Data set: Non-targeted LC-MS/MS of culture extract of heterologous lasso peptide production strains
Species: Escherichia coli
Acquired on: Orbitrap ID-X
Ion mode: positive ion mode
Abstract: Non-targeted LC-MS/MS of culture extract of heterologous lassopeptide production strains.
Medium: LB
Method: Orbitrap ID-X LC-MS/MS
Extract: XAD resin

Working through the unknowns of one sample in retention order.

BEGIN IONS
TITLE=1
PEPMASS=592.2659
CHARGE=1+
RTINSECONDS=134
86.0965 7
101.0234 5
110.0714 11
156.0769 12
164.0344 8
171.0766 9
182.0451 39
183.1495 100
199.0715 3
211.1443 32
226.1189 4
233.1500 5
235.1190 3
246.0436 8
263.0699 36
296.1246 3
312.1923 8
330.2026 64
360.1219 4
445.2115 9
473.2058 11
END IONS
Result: Tentative formulas, best first: C32H38N3O8+ (score 0.08, explains 98%). By mass alone: 171.0766 C7H11N2O3+, 156.0769 C6H10N3O2+, 110.0714 C5H8N3+, 101.0234 C4H5O3+, 86.0965 C5H12N+.

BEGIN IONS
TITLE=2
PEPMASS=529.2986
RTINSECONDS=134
72.0805 22 C4H10N+
84.0441 18 C4H6NO+
84.0805 35 C5H10N+
86.0961 70 C5H12N+
101.0707 13 C4H9N2O+
110.0710 27 C5H8N3+
129.1020 100 C6H13N2O+
173.1284 9 C8H17N2O2+
183.1493 18 C10H19N2O+
185.1649 23 C10H21N2O+
197.1286 9 C10H17N2O2+
199.1804 13 C11H23N2O+
203.1028 47 C8H15N2O4+
204.1344 19 C8H18N3O3+
213.1602 11 C11H21N2O2+
226.1191 27 C10H16N3O3+
229.1549 9 C11H21N2O3+
317.1463 17 C12H21N4O6+
319.1621 25 C12H23N4O6+
325.1878 11 C15H25N4O4+
327.2035 10 C15H27N4O4+
529.2986 28 precursor
END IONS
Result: Best ion formula, uncertain: C23H41N6O8+. This ion alone may not settle the call.

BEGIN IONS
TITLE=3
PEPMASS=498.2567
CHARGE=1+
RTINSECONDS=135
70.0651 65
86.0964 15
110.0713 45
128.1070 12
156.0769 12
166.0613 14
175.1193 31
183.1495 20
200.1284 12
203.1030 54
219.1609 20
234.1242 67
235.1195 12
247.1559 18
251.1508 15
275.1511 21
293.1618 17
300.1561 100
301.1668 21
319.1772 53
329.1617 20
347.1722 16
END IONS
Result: Tentative formulas, best first: C22H36N5O8+ (score 0.12, explains 100%). By mass alone: 156.0769 C6H10N3O2+, 128.1070 C7H14NO+, 110.0713 C5H8N3+, 86.0964 C5H12N+, 70.0651 C4H8N+. Commonly read as 110.0713 (histidine immonium), 86.0964 (leucine or isoleucine immonium), 70.0651 (proline immonium), though other structures fit.

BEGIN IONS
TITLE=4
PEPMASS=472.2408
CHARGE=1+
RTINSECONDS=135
70.0651 92 C4H8N+
72.0808 21 C4H10N+
83.0604 15 C4H7N2+
84.0444 40 C4H6NO+
84.0808 6 C5H10N+
102.0550 51 C4H8NO2+
118.0863 13 C5H12NO2+
129.1023 9 C6H13N2O+
180.1133 40 C9H14N3O+
181.0973 46 C9H13N2O2+
183.1130 62 C9H15N2O2+
199.1078 6 C9H15N2O3+
208.1082 100 C10H14N3O2+
209.0923 43 C10H13N2O3+
227.1029 8 C10H15N2O4+
229.1185 95 C10H17N2O4+
247.1291 10 C10H19N2O5+
337.1508 6 C15H21N4O5+
338.1346 24 C15H20N3O6+
344.1817 5 C15H26N3O6+
355.1612 22 C15H23N4O6+
454.2292 32 C20H32N5O7+ (H2O lost)
END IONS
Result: Likely formula C20H33N5O8 ([M+H]+, ion C20H34N5O8+).
Candidates for C20H33N5O8 [M+H]+, with the chance of each: CC(C)C(NC(=O)C(CCC(=O)O)NC(=O)C1CCCN1C(=O)C(N)CCC(N)=O)C(=O)O (in silico) (0.13); CC(C)C(NC(=O)C(CCC(=O)O)NC(=O)C(CCC(N)=O)NC(=O)C1CCCN1)C(=O)O (in silico) (0.03); not listed (0.84)

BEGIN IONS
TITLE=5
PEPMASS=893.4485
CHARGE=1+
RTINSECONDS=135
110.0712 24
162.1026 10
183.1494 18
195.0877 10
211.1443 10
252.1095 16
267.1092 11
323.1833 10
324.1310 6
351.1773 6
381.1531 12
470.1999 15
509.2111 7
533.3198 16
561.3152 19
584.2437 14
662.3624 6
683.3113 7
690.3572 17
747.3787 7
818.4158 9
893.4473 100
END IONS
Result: Neutral losses: C2H5NO2 to 818.4158. By mass alone: 162.1026 C9H12N3+, 110.0712 C5H8N3+. Commonly read as 110.0712 (histidine immonium), though other structures fit.

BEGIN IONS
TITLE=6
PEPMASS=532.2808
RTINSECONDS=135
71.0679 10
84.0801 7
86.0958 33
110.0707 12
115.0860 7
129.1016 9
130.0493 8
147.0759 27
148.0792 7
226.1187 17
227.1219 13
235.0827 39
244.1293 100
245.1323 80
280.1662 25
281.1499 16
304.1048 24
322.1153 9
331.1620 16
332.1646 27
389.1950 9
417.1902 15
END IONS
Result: By mass alone: 147.0759 C5H11N2O3+, 130.0493 C5H8NO3+, 115.0860 C5H11N2O+, 110.0707 C5H8N3+, 86.0958 C5H12N+, 84.0801 C5H10N+. Commonly read as 86.0958 (leucine or isoleucine immonium), though other structures fit.

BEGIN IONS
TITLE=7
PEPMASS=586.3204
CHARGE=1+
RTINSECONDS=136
84.0805 33 C5H10N+
86.0961 19 C5H12N+
110.0709 4 C5H8N3+
129.1019 100 C6H13N2O+
167.1178 5 C9H15N2O+
185.1279 4 C9H17N2O2+
186.1239 5 C8H16N3O2+
207.1489 8 C12H19N2O+
215.1390 4 C10H19N2O3+
226.1552 4
229.1551 3
240.1342 4
244.1294 6 C10H18N3O4+
297.1558 10
380.1940 5 C17H26N5O5+
382.2462 13 C18H32N5O4+
392.2299 20
398.2043 5 C17H28N5O6+
410.2404 34
493.2779 4 C23H37N6O6+ (C2H7NO3 lost)
511.2863 5 C23H39N6O7+ (C2H5NO2 lost)
586.3224 25 precursor
END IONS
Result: Best ion formula, uncertain: C25H44N7O9+.

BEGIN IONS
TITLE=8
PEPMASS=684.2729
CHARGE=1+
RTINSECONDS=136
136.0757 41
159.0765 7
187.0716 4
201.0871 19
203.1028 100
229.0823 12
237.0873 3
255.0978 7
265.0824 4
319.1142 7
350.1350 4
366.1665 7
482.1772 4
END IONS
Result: By mass alone: 159.0765 C6H11N2O3+, 136.0757 C8H10NO+. Commonly read as 136.0757 (tyrosine immonium), though other structures fit.

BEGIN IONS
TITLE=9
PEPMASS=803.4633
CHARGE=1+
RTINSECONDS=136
129.1022 8 C6H13N2O+
133.0608 32 C4H9N2O3+
171.1129 15 C8H15N2O2+
215.1030 4 C9H15N2O4+
225.1601 14 C12H21N2O2+
226.1190 7 C10H16N3O3+
232.1295 24 C9H18N3O4+
233.1291 3
244.1294 7 C10H18N3O4+
270.1816 23 C13H24N3O3+
289.1515 7
312.1918 3
372.2244 11
373.2278 9
376.1906 13
385.2091 9
402.2353 100
428.2866 10
633.3409 6
END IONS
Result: Best ion formula, uncertain: C34H63N10O12+. This ion alone may not settle the call.

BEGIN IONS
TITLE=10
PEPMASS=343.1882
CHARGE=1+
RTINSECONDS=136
70.0651 100 C4H8N+
72.0807 16 C4H10N+
84.0808 59 C5H10N+
86.0964 19 C5H12N+
98.0600 16 C5H8NO+
110.0712 13 C5H8N3+
115.0866 11 C5H11N2O+
127.0866 9 C6H11N2O+
129.1023 80 C6H13N2O+
130.0652 60 C9H8N+
132.0808 13 C9H10N+
147.1129 7 C6H15N2O2+
153.0659 26 C7H9N2O2+
155.0815 55 C7H11N2O2+
169.1337 11 C9H17N2O+
170.0603 16 C11H8NO+
197.1034 6 C8H13N4O2+
226.1555 19 C11H20N3O2+
244.1658 8
246.1802 7
284.1399 43 C16H18N3O2+ (CH5N3 lost)
343.1879 23 precursor
END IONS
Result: Likely formula C17H22N6O2 ([M+H]+, ion C17H23N6O2+).

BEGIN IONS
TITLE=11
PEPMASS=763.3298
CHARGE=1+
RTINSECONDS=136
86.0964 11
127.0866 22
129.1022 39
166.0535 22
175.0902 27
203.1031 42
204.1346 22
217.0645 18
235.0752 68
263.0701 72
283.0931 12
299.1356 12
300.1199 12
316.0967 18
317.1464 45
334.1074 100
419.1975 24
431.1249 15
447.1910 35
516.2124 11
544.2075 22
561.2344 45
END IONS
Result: By mass alone: 129.1022 C6H13N2O+, 127.0866 C6H11N2O+, 86.0964 C5H12N+.

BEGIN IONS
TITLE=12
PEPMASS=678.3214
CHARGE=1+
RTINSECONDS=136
130.0498 5 C5H8NO3+
147.0764 17 C5H11N2O3+
217.0722 7 C10H9N4O2+
227.1029 6 C10H15N2O4+
235.0828 58 C10H11N4O3+
244.1293 87 C10H18N3O4+
294.1202 9
304.1045 100
322.1150 61
357.2132 6
389.1941 26 C18H25N6O4+
407.2044 30
417.1888 70
435.1992 54
678.3190 37 precursor
END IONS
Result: Best ion formula, uncertain: C29H44N9O10+.

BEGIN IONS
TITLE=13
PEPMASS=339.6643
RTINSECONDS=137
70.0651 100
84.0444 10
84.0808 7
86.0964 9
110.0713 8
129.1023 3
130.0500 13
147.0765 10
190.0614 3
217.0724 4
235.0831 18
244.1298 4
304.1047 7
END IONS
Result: By mass alone: 130.0500 C5H8NO3+, 110.0713 C5H8N3+, 86.0964 C5H12N+, 84.0808 C5H10N+, 84.0444 C4H6NO+, 70.0651 C4H8N+. Commonly read as 70.0651 (proline immonium), though other structures fit.

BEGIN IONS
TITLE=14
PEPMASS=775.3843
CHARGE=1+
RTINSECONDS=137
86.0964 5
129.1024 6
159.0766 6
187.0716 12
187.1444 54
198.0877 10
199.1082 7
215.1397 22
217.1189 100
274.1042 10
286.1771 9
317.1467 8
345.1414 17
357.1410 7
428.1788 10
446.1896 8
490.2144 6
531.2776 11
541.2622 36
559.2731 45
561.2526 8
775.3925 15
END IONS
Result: By mass alone: 159.0766 C6H11N2O3+, 129.1024 C6H13N2O+, 86.0964 C5H12N+.

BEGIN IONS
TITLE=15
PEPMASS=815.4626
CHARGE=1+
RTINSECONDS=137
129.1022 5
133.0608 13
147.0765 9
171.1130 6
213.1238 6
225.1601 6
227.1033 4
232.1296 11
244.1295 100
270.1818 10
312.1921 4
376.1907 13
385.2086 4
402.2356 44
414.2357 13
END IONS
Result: By mass alone: 171.1130 C8H15N2O2+, 147.0765 C5H11N2O3+.

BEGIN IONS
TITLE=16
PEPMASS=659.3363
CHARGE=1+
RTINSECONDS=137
84.0806 19 C5H10N+
86.0962 17 C5H12N+
129.1021 27 C6H13N2O+
141.1022 21 C7H13N2O+
147.0764 8 C5H11N2O3+
169.0973 29 C8H13N2O2+
173.1285 16 C8H17N2O2+
201.1234 8 C9H17N2O3+
202.0824 28 C7H12N3O4+
216.0983 10 C8H14N3O4+
226.1191 11 C10H16N3O3+
243.1095 9
244.1297 44
244.1656 22 C11H22N3O3+
258.1102 10 C11H12N7O+
258.1453 100
268.0930 13 C11H14N3O5+
285.1201 72
303.1306 31
384.1886 25 C16H26N5O6+
402.1999 10
459.2220 11
END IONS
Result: Likely formula C27H46N8O11 ([M+H]+, ion C27H47N8O11+). This scan alone may not settle the call.
Candidates for C27H46N8O11 [M+H]+, with the chance of each: CCC(C)C(N)C(=O)NCC(=O)NC(C(=O)NC(CC(N)=O)C(=O)NC(CCC(N)=O)C(=O)NC(CCC(=O)O)C(=O)O)C(C)C (in silico) (0.12); not listed (0.88)

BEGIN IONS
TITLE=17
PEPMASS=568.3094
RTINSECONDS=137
84.0443 10 C4H6NO+
84.0807 37 C5H10N+
86.0963 63 C5H12N+
110.0712 34 C5H8N3+
129.1022 62 C6H13N2O+
147.1128 15 C6H15N2O2+
156.0768 21 C6H10N3O2+
169.1337 12 C9H17N2O+
208.1083 10 C10H14N3O2+
215.1392 100 C10H19N2O3+
222.1243 13 C11H16N3O2+
226.1554 41 C11H20N3O2+
240.1346 32 C11H18N3O3+
244.1303 15
244.1659 89 C11H22N3O3+
295.1298 12
329.1825 12 C14H25N4O5+
336.1669 12
337.1513 17 C15H21N4O5+
341.2186 65
354.1774 21 C15H24N5O5+
568.3141 23 precursor
END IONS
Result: Likely formula C25H41N7O8 ([M+H]+, ion C25H42N7O8+).

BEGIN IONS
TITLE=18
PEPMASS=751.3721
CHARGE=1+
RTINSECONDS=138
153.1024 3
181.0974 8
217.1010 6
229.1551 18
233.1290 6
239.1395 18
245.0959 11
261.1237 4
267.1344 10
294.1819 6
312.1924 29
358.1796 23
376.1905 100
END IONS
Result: Possibly a dimer of the ion at 376.1905. Tentative formulas, best first: C30H59N2O19+ (score 0.13, explains 95%).

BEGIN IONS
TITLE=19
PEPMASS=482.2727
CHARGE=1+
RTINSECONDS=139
70.0652 100 C4H8N+
72.0808 8 C4H10N+
84.0809 8 C5H10N+
86.0965 20 C5H12N+
110.0714 71 C5H8N3+
112.0871 16 C5H10N3+
115.0867 9 C5H11N2O+
129.1024 10 C6H13N2O+
140.0820 15 C6H10N3O+
157.1087 20 C6H13N4O+
158.0926 9 C6H12N3O2+
175.1193 13 C6H15N4O2+
178.1342 18 C10H16N3+
183.1132 8 C9H15N2O2+
209.1402 11 C10H17N4O+
223.1558 84 C11H19N4O+
229.1552 33 C11H21N2O3+
237.1350 14 C11H17N4O2+
251.1506 47 C12H19N4O2+
255.1455 41 C11H19N4O3+
326.2078 22 C16H28N3O4+
369.2226 10
END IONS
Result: Likely formula C21H35N7O6 ([M+H]+, ion C21H36N7O6+). Likely class: Polypeptides. This scan alone may not settle the call.

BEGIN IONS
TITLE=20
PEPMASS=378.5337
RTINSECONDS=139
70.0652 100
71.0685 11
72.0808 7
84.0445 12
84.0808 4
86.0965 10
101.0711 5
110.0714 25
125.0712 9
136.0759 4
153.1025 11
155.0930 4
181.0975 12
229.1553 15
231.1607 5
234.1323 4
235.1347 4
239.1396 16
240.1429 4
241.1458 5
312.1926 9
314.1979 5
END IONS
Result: By mass alone: 153.1025 C8H13N2O+, 125.0712 C6H9N2O+, 110.0714 C5H8N3+, 86.0965 C5H12N+, 84.0445 C4H6NO+, 72.0808 C4H10N+, 70.0652 C4H8N+. Commonly read as 110.0714 (histidine immonium), 70.0652 (proline immonium), though other structures fit.

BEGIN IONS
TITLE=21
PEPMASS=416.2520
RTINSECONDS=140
69.0698 7 C5H9+
70.0651 53 C4H8N+
71.0684 5
72.0807 81 C4H10N+
84.0443 14 C4H6NO+
84.0807 36 C5H10N+
86.0964 100 C5H12N+
101.0710 5 C4H9N2O+
110.0713 21 C5H8N3+
116.0706 11 C5H10NO2+
129.1024 55 C6H13N2O+
130.0500 37 C5H8NO3+
131.1180 9 C6H15N2O+
143.1181 8 C7H15N2O+
147.0766 64 C5H11N2O3+
156.0771 5 C6H10N3O2+
171.1132 13 C8H15N2O2+
197.1656 4 C11H21N2O+
203.1032 5 C8H15N2O4+
244.1303 4
245.1337 5
246.1432 10
END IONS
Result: Likely formula C18H33N5O6 ([M+H]+, ion C18H34N5O6+).

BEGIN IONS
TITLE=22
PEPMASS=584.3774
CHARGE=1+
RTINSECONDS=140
84.0809 11 C5H10N+
86.0965 49 C5H12N+
110.0713 13 C5H8N3+
129.1024 66 C6H13N2O+
131.1180 12 C6H15N2O+
147.0588 35
149.0745 11
177.0332 10
181.0462 7
225.1234 7 C11H17N2O3+
226.1555 61 C11H20N3O2+
231.0438 22
242.1503 10 C11H20N3O3+
244.1660 7 C11H22N3O3+
246.1816 19 C11H24N3O3+
254.0633 5 C7H8N7O4+
288.0650 5 C18H10NO3+
325.1001 100
343.2342 96 C16H31N4O4+
437.1521 8
454.1420 14
584.3737 17 precursor
END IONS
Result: Best ion formula, uncertain: C27H50N7O7+.
